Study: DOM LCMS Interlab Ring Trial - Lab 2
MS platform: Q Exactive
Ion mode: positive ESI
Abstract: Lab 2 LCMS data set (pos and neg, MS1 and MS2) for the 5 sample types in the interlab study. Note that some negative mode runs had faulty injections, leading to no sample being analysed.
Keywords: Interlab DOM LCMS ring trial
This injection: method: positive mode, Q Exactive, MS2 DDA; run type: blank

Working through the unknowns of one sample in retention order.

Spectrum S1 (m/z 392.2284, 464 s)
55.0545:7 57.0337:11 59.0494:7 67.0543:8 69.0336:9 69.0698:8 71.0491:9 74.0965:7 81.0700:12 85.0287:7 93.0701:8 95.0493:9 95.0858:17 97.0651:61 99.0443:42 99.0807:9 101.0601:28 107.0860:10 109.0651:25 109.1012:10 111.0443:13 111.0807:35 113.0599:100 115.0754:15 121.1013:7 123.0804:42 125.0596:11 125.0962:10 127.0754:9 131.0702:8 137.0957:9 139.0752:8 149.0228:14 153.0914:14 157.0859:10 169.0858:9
Best ion formula, uncertain: C18H34NO8+.

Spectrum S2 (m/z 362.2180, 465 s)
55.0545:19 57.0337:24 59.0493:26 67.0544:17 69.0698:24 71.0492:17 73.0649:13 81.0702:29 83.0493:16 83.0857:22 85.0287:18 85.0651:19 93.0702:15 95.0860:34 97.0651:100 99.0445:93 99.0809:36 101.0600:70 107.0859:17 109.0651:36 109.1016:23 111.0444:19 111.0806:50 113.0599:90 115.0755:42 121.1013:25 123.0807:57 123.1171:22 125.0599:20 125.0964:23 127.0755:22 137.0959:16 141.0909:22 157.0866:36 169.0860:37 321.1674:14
Likely formula C17H28O7 ([M+NH4]+, ion C17H32NO7+).

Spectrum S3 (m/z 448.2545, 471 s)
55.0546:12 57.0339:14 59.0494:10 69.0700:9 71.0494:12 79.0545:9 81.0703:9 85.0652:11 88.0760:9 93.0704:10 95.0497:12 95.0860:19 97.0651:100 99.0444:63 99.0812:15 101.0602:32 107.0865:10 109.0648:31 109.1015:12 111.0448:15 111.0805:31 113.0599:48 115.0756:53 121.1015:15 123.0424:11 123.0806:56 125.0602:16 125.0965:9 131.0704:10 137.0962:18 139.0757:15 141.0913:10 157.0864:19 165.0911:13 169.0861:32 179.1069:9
Best ion formula, uncertain: C21H38NO9+. Another ion of the same compound would help confirm this.

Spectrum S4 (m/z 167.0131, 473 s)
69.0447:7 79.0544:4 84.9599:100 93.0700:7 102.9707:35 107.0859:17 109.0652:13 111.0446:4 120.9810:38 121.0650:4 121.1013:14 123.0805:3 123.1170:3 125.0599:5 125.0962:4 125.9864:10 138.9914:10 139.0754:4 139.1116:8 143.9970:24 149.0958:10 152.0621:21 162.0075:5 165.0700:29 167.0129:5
Reads as inorganic or metal-containing ion. A better scan would help confirm this.

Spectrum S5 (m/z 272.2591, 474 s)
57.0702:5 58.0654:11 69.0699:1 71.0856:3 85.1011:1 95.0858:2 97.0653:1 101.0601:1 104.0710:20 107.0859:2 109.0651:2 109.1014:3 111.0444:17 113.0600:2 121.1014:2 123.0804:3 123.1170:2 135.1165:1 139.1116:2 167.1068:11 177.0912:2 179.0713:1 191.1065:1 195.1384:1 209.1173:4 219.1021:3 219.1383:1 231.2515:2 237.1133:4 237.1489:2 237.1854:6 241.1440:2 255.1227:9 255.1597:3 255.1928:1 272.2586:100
Likely formula C16H33NO2 ([M+H]+, ion C16H34NO2+).

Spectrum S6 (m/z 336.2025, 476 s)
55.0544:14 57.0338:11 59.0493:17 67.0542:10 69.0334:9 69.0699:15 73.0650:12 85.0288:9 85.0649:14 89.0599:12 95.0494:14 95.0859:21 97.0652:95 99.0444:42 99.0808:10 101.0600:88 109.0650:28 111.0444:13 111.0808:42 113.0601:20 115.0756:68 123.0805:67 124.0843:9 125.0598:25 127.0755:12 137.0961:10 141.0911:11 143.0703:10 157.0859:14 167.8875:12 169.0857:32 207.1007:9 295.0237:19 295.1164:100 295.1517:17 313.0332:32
Likely formula C15H26O7 ([M+NH4]+, ion C15H30NO7+).

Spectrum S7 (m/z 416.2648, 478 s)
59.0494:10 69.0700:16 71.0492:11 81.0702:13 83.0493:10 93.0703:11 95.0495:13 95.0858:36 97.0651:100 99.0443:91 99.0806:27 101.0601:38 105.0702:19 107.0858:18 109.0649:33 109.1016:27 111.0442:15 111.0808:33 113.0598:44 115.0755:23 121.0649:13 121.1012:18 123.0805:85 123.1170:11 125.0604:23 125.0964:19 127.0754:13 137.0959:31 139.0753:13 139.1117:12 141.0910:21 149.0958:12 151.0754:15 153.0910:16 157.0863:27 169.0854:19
Likely formula C21H34O7 ([M+NH4]+, ion C21H38NO7+).

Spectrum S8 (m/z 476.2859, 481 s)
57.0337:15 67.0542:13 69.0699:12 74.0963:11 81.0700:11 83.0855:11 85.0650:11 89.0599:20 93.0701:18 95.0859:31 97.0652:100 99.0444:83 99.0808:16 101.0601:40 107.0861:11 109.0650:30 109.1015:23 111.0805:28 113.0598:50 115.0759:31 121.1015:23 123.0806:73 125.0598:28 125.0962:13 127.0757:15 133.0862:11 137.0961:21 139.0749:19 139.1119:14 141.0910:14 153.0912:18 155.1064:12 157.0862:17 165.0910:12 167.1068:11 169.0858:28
Best ion formula, uncertain: C23H42NO9+.

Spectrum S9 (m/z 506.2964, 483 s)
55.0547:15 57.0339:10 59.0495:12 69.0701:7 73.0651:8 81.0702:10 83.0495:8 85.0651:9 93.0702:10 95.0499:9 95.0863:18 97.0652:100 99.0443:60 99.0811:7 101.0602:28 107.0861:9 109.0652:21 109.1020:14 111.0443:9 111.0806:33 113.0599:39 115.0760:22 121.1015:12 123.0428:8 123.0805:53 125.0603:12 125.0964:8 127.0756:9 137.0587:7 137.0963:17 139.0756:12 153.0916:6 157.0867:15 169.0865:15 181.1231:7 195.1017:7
Small ions: 113.0599 C6H9O2+, 99.0443 C5H7O2+, 97.0652 C6H9O+. Candidate ion formulas, none certain: C24H44NO10+ 0.83; C28H44NO5S+ 0.09. The first would be C24H40O10 as [M+NH4]+. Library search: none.

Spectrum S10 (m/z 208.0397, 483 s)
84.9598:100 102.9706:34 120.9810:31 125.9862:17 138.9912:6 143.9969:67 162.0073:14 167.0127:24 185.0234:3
Reads as calcium adduct ion (CaC7H10N3O2+).

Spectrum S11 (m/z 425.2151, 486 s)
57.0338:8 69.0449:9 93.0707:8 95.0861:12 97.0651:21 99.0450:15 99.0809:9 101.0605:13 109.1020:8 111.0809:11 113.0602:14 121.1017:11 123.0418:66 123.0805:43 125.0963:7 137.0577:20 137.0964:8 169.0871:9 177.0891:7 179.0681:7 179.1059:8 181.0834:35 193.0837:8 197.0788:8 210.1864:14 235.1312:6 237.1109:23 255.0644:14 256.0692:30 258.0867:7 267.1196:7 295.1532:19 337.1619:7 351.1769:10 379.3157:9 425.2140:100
Best ion formula, uncertain: C20H34NaO8+.
Candidates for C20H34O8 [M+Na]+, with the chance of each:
  Botcinolide, CCCCC(O)C=CC(=O)OC1C(C)OC(=O)C(C)C(O)C(C)(O)C(O)C1C: 0.18
  none of these: 0.82

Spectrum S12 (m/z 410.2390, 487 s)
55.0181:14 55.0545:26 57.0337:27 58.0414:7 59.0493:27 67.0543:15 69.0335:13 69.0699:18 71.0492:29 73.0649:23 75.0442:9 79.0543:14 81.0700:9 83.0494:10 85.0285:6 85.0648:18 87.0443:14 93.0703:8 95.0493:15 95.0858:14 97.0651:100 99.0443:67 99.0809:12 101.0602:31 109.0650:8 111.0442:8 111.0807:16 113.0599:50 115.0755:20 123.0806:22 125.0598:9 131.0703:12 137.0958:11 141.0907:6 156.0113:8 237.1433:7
Likely formula C18H32O9 ([M+NH4]+, ion C18H36NO9+).

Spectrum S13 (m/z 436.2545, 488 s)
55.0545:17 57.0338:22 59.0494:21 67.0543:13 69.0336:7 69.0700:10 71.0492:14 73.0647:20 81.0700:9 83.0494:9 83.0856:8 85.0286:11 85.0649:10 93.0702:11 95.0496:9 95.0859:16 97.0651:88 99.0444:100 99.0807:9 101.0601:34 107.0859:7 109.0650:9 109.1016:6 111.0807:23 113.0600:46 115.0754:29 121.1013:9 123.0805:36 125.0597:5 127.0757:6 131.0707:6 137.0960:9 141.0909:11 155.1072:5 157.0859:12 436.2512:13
Likely formula C20H34O9 ([M+NH4]+, ion C20H38NO9+).

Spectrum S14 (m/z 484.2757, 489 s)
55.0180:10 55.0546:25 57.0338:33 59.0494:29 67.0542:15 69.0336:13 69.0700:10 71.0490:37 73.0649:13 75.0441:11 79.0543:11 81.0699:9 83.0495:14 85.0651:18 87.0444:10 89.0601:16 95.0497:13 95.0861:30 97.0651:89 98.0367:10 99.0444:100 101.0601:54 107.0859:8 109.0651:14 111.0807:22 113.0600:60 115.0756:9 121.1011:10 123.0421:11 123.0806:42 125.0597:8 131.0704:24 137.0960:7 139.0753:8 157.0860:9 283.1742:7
Best ion formula, uncertain: C21H42NO11+.

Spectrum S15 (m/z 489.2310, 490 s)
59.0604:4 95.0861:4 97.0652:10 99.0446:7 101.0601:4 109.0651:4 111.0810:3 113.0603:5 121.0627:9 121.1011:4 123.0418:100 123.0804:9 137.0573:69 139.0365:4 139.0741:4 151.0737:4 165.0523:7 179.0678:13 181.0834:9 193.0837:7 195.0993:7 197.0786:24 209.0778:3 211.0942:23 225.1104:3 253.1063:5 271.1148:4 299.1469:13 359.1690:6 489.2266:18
Small ions: 99.0446 C5H7O2+, 97.0652 C6H9O+. Candidate ion formulas, none certain: C21H38NaO11+ 0.44. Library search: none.

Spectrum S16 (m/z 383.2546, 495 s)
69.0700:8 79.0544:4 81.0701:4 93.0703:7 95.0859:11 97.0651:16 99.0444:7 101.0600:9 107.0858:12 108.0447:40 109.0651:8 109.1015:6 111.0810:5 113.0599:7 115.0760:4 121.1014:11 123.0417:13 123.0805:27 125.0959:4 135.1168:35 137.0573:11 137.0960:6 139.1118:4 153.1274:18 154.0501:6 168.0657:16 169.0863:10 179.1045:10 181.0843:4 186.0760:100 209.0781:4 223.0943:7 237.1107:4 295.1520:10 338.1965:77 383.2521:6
Losses from the precursor: C2H7N to 338.1965. Best ion formula, uncertain: C20H35N2O5+.
